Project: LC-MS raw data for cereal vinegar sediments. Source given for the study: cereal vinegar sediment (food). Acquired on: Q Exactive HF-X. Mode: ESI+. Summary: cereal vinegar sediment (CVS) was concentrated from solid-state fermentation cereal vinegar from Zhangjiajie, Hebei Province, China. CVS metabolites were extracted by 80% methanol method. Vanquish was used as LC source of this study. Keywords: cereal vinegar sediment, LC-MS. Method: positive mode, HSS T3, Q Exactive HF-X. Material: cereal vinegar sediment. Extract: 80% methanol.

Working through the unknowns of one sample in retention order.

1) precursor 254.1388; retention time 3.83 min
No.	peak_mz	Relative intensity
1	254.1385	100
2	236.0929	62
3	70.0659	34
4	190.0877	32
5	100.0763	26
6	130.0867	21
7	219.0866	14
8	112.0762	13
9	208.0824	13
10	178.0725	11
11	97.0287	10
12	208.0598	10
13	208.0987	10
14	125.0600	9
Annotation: Ion formula probably C13H20NO4+. This ion alone may not settle the call.

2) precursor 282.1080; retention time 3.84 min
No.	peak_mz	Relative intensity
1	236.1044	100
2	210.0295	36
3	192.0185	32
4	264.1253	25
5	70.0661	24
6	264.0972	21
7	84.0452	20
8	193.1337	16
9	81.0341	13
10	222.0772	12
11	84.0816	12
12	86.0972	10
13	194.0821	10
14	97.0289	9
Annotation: Likely formula C12H15N3O5 ([M+H]+, ion C12H16N3O5+). Likely class: Carboxylic acids and derivatives.
Assigned peaks: 236.1044: C11H14N3O3+ (CH2O2 lost); 222.0772: C11H12NO4+ (CH4N2O lost); 194.0821: C10H12NO3+ (C2H4N2O2 lost); 97.0289: C5H5O2+ (C7H11N3O3 lost); 86.0972: C5H12N+ (C7H4N2O5 lost); 84.0816: C5H10N+ (C7H6N2O5 lost); 84.0452: C4H6NO+ (C8H10N2O4 lost); 81.0341: C5H5O+; 70.0661: C4H8N+

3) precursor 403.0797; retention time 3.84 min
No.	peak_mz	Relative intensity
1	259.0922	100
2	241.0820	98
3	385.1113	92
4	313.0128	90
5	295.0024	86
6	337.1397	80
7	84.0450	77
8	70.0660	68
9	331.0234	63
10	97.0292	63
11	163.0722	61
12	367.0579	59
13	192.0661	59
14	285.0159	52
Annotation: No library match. No formula scored well. Small ions: 97.0292 C5H5O2+, 84.0450 C4H6NO+, 70.0660 C4H8N+.
